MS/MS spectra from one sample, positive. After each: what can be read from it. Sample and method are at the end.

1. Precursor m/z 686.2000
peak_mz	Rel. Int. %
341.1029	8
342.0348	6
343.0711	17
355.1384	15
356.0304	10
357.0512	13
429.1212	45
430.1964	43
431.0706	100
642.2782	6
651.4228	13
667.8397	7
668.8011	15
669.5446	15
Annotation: Likely siloxane background ion. This scan alone may not settle the call. Retention 158 s.

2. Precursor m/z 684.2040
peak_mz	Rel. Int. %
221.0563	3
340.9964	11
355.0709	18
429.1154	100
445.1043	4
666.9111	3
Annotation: Likely siloxane background ion. This scan alone may not settle the call. Retention 132 s.

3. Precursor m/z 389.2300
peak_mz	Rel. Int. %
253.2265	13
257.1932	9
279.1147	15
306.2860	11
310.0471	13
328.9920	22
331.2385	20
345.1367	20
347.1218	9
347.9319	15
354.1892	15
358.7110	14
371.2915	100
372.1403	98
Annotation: Best ion formula, uncertain: C21H34NaO5+. This scan alone may not settle the call. Much of the strong signal is not assigned to this ion. Retention 98 s.

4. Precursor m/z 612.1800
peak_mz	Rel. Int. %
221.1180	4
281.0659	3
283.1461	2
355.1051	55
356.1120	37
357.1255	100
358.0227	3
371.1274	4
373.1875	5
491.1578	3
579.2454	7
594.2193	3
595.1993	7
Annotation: Likely siloxane background ion. This scan alone may not settle the call. Retention 137 s.

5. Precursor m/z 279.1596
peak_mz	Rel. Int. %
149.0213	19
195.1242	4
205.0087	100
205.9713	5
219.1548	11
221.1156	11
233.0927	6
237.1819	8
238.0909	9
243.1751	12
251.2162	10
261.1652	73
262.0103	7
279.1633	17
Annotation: Composition C16H23O4+; not identified further. This scan alone may not settle the call. Much of the strong signal is not assigned to this ion. Retention 84 s.

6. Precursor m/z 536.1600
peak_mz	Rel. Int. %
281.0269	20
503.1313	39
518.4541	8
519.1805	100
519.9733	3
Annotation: Likely siloxane background ion. This scan alone may not settle the call. Retention 7 s.

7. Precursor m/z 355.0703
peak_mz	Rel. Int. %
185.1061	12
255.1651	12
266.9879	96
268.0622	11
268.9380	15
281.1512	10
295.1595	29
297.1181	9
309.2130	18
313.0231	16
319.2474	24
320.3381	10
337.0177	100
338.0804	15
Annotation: Likely siloxane background ion. This scan alone may not settle the call. Retention 16 s.

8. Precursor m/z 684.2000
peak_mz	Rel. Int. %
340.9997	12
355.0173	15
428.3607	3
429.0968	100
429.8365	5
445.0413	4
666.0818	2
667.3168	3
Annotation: Likely siloxane background ion. This scan alone may not settle the call. Retention 6 s.

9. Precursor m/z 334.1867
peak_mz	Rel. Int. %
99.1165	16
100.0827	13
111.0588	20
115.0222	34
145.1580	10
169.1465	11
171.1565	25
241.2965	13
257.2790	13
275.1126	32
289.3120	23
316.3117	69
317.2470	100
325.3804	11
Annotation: Losses from the precursor: C3H9N to 275.1126. Low-mass fragments fit 99.1165 C7H15+. Retention 82 s.

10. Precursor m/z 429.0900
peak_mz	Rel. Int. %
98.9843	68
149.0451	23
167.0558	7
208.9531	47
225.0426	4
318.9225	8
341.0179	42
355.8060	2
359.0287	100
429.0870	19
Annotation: Likely siloxane background ion. Retention 79 s.

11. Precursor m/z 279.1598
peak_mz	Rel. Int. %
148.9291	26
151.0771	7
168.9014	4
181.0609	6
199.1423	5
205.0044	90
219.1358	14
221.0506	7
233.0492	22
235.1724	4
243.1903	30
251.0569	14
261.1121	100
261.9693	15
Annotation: Composition C16H23O4+; not identified further. This scan alone may not settle the call. Much of the strong signal is not assigned to this ion. Retention 147 s.

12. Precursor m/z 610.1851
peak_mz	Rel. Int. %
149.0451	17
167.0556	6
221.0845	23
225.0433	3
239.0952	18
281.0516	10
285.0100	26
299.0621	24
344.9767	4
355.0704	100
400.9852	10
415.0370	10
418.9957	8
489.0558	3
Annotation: Likely siloxane background ion. Retention 128 s.

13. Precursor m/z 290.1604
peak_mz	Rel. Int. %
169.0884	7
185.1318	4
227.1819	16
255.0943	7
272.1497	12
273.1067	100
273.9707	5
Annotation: Composition C13H24NO6+; not identified further. This scan alone may not settle the call. Much of the strong signal is not assigned to this ion. Retention 103 s.

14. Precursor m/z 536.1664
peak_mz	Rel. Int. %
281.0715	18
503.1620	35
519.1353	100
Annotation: Likely siloxane background ion. This scan alone may not settle the call. Retention 128 s.

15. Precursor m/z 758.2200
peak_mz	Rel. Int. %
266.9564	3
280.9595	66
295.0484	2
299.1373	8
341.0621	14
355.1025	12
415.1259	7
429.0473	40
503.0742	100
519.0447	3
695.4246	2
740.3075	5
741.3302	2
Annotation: Likely siloxane background ion. This scan alone may not settle the call. Retention 86 s.

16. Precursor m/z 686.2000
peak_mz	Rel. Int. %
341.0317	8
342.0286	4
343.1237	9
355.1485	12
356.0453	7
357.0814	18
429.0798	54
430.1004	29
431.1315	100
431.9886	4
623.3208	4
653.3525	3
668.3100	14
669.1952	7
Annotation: Likely siloxane background ion. This scan alone may not settle the call. Retention 95 s.

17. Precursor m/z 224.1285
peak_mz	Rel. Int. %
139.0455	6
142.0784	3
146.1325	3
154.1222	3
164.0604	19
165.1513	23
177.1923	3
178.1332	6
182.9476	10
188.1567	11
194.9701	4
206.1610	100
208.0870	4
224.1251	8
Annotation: Composition C12H18NO3+; not identified further. This scan alone may not settle the call. Much of the strong signal is not assigned to this ion. Retention 38 s.

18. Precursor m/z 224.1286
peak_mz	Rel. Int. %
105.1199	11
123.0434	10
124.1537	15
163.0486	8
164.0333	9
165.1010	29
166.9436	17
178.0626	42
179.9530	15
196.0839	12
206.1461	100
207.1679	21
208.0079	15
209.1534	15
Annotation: Best ion formula, uncertain: C12H18NO3+. This scan alone may not settle the call. Much of the strong signal is not assigned to this ion. Retention 102 s.

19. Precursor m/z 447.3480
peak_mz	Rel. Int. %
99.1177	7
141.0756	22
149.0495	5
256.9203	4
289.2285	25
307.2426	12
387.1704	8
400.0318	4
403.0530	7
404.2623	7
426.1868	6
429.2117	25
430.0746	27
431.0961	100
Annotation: Best ion formula, uncertain: C28H47O4+. This scan alone may not settle the call. Much of the strong signal is not assigned to this ion. Retention 112 s.

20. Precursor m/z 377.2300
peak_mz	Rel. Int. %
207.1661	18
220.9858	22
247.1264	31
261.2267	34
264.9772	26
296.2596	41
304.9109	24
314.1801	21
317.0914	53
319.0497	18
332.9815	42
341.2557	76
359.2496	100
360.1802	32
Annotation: Best ion formula, uncertain: C20H34NaO5+. This scan alone may not settle the call. Much of the strong signal is not assigned to this ion. Retention 85 s.

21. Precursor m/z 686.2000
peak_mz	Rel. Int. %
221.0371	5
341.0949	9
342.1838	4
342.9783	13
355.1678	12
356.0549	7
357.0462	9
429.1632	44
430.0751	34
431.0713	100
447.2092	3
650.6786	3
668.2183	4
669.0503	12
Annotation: Likely siloxane background ion. This scan alone may not settle the call. Retention 29 s.

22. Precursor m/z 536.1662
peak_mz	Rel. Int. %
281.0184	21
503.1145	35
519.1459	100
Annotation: Likely siloxane background ion. This scan alone may not settle the call. Retention 64 s.

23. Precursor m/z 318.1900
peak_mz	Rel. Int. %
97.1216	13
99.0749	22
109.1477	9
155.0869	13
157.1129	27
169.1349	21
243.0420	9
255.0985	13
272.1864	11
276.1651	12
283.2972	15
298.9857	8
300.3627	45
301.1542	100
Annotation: Composition C15H28NO6+; not identified further. This scan alone may not settle the call. Much of the strong signal is not assigned to this ion. Retention 150 s.

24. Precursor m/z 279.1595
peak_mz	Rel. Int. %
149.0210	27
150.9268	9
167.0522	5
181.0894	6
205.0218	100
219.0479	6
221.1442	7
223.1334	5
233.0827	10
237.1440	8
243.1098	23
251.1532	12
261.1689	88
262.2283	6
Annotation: Composition C16H23O4+; not identified further. This scan alone may not settle the call. Much of the strong signal is not assigned to this ion. Retention 22 s.

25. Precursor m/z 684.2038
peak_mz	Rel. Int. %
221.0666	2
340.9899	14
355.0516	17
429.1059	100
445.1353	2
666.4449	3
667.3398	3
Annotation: Likely siloxane background ion. This scan alone may not settle the call. Retention 68 s.

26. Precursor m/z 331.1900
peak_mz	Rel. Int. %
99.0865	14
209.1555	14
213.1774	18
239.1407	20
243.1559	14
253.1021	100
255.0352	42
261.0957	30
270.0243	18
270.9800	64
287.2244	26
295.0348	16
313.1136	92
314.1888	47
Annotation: Best ion formula, uncertain: C20H27O4+. This scan alone may not settle the call. Much of the strong signal is not assigned to this ion. Retention 111 s.

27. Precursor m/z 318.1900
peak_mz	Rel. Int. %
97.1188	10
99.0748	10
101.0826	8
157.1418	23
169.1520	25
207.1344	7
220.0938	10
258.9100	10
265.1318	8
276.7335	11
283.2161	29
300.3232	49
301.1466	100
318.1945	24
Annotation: Composition C15H28NO6+; not identified further. This scan alone may not settle the call. Much of the strong signal is not assigned to this ion. Retention 88 s.

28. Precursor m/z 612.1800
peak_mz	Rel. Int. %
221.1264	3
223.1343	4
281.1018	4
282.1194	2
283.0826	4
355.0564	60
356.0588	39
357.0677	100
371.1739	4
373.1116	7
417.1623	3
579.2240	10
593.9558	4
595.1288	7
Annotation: Likely siloxane background ion. This scan alone may not settle the call. Retention 73 s.

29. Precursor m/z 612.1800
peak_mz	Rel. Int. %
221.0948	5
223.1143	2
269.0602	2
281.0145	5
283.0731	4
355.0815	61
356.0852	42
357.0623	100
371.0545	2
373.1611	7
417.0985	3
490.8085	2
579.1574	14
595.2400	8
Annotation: Likely siloxane background ion. This scan alone may not settle the call. Retention 10 s.

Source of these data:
Sample origin: Homo sapiens
Acquired on: LTQ Orbitrap Velos
Time: 48 h
Treatment: icMERS-CoV infection
Material: primary human airway epithelial cells
Method: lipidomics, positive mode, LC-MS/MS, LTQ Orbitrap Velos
Extract: MPLEx chloroform/methanol, lipid phase
Title: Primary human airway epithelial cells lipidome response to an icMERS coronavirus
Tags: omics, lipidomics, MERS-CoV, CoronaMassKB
